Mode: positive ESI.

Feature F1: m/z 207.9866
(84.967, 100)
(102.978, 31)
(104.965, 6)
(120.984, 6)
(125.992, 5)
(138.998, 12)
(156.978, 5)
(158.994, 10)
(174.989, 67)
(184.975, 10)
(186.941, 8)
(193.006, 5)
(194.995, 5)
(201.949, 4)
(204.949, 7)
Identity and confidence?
Likely inorganic or metal-containing ion. tR 6.7 min.

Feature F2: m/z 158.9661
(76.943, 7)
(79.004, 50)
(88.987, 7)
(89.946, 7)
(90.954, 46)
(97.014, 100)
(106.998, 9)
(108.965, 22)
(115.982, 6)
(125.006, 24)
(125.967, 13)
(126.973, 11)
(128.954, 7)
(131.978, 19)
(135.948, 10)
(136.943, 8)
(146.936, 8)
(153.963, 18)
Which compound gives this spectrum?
Likely inorganic or metal-containing ion. tR 6.8 min.

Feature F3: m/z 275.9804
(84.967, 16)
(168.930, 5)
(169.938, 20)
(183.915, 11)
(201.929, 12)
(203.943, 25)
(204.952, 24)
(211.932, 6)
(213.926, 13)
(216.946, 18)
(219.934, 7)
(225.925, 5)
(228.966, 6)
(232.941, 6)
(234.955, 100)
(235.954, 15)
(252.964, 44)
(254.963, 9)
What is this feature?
Likely inorganic or metal-containing ion. tR 6.7 min.

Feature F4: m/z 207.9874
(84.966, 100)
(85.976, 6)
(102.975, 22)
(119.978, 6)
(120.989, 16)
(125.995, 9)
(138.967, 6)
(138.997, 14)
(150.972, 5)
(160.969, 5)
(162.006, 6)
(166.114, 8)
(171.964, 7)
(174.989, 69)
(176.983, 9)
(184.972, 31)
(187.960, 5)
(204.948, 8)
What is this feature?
Likely inorganic or metal-containing ion. tR 6.7 min.

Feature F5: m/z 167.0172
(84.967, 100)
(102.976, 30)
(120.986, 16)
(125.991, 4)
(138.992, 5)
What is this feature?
Likely inorganic or metal-containing ion. tR 6.8 min.

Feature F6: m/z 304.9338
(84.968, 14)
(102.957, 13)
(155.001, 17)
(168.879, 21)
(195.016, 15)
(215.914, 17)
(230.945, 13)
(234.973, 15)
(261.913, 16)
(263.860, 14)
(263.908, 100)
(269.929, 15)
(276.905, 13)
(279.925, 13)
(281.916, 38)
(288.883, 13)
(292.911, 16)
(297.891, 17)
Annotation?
Likely inorganic or metal-containing ion. This scan alone may not settle the call. tR 6.8 min.

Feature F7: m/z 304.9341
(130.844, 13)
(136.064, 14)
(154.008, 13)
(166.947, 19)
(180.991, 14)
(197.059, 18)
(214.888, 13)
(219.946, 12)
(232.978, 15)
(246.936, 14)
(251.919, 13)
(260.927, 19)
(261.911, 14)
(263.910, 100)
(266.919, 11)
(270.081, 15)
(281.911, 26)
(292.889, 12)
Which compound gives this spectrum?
Likely inorganic or metal-containing ion. This scan alone may not settle the call. tR 6.7 min.

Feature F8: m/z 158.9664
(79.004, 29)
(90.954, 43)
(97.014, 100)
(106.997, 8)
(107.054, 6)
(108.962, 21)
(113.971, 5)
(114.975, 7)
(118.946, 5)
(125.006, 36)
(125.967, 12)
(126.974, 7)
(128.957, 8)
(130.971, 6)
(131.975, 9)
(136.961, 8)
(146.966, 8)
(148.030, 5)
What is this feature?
Likely inorganic or metal-containing ion. tR 6.8 min.

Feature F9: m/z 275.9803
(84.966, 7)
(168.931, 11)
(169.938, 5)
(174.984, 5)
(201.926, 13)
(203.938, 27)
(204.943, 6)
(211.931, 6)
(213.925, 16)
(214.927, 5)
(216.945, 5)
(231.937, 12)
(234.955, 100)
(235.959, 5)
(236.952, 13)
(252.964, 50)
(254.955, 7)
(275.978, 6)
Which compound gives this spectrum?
Likely inorganic or metal-containing ion. This scan alone may not settle the call. tR 6.7 min.

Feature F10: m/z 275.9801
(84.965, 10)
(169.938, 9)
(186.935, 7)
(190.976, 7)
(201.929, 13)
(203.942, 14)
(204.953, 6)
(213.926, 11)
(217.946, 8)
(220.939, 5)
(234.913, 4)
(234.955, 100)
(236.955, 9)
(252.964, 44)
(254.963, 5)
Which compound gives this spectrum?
Likely inorganic or metal-containing ion. This scan alone may not settle the call. tR 6.7 min.

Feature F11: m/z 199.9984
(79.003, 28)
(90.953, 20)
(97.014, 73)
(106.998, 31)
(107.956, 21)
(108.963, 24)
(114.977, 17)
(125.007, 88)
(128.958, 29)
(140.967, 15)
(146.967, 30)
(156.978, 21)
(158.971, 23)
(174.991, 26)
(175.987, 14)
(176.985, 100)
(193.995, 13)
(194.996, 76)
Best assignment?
Likely inorganic or metal-containing ion. This scan alone may not settle the call. tR 6.8 min.

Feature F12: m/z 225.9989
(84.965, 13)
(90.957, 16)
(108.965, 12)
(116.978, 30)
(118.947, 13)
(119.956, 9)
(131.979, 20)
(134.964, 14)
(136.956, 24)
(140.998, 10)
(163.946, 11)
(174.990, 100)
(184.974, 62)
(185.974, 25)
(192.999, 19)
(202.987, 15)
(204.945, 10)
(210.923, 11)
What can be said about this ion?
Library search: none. Formula candidates: C9H8NO2S2+ 0.20. tR 6.8 min.

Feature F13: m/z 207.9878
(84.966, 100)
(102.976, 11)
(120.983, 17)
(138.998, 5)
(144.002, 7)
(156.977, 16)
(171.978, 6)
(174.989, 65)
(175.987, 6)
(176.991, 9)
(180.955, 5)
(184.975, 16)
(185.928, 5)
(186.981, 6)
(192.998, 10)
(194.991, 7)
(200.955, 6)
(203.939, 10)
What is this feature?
Likely inorganic or metal-containing ion. tR 6.7 min.

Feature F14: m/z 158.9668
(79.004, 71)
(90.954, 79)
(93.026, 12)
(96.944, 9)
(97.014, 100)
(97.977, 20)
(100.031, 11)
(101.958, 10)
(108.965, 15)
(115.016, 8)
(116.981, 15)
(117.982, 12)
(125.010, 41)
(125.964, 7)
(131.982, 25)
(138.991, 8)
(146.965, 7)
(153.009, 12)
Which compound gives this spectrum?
Likely inorganic or metal-containing ion. tR 6.6 min.

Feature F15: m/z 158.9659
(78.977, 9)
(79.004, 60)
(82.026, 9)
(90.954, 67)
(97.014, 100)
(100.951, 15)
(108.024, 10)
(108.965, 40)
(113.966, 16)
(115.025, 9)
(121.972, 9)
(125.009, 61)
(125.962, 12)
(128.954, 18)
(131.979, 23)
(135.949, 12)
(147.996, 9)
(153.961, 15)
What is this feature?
Likely inorganic or metal-containing ion. tR 6.8 min.

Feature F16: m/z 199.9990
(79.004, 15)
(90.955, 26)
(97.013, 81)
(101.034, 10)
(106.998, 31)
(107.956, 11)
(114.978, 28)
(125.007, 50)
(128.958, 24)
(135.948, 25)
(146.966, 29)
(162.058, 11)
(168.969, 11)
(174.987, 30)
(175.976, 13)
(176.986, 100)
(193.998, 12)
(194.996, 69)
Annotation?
Likely inorganic or metal-containing ion. This scan alone may not settle the call. tR 6.8 min.

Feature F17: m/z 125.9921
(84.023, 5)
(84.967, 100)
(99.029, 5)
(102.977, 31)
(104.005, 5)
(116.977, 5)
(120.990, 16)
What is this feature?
Likely inorganic or metal-containing ion. tR 6.8 min.

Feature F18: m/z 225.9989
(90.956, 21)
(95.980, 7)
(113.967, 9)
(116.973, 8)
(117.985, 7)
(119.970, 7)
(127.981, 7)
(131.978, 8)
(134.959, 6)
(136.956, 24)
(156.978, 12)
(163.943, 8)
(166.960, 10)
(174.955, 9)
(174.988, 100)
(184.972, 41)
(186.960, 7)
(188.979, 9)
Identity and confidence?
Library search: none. Formula candidates: C9H8NO2S2+ 0.45. tR 6.8 min.

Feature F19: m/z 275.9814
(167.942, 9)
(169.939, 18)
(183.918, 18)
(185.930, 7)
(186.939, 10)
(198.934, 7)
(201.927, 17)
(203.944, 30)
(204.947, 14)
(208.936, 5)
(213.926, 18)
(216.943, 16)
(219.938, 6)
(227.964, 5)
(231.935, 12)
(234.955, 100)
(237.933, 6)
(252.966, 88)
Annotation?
Likely inorganic or metal-containing ion. This scan alone may not settle the call. tR 6.8 min.

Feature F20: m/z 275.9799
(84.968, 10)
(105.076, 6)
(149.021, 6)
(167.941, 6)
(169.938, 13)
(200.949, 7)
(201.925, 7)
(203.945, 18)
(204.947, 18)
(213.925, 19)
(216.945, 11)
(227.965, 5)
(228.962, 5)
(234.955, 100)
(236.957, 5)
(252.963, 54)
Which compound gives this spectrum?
Likely inorganic or metal-containing ion. This scan alone may not settle the call. tR 6.7 min.

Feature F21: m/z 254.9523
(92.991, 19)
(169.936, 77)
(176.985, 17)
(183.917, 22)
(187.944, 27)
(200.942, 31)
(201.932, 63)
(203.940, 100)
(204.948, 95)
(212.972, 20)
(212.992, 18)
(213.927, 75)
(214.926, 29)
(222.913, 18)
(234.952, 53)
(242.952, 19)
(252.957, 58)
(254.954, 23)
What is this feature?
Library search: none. Formula: undetermined. tR 6.8 min.

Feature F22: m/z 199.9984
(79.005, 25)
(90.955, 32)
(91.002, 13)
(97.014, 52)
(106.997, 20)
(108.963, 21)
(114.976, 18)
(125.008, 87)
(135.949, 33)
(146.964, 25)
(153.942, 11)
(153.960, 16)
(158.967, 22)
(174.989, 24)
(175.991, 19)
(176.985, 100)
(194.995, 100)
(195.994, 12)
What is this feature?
Likely inorganic or metal-containing ion. This scan alone may not settle the call. tR 6.8 min.

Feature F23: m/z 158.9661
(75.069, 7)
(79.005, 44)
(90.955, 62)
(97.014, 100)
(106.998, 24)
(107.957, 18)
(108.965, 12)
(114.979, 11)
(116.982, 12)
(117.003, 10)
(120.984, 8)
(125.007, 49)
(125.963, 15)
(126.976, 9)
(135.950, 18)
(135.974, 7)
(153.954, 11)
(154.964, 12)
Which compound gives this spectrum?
Likely inorganic or metal-containing ion. tR 6.8 min.

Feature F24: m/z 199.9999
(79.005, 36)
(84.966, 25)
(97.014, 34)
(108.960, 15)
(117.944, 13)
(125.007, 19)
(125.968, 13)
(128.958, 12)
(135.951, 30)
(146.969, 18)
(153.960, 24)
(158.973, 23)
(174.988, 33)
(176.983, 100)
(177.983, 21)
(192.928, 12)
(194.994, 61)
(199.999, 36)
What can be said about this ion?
Likely inorganic or metal-containing ion. tR 6.5 min.

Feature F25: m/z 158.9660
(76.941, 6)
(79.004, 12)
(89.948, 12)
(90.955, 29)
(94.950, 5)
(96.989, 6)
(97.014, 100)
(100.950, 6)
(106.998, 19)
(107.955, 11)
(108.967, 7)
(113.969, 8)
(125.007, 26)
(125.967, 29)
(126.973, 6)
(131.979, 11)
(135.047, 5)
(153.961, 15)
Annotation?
Likely inorganic or metal-containing ion. tR 6.9 min.

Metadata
Acquired on: impact
Preparation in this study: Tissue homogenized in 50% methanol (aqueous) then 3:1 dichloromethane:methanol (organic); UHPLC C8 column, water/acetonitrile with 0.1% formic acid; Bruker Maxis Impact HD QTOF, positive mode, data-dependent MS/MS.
Method: aqueous extract, LC-MS positive
Run type: standard
Material: standard mix: sulfamethazine, sulfadimethoxine, sulfachloropyridazine, coumarin-314, sulfamethizole, amitriptyline
Study: Leishmania major ear infection Apr 2017
Tags: cutaneous leishmaniasis, ear
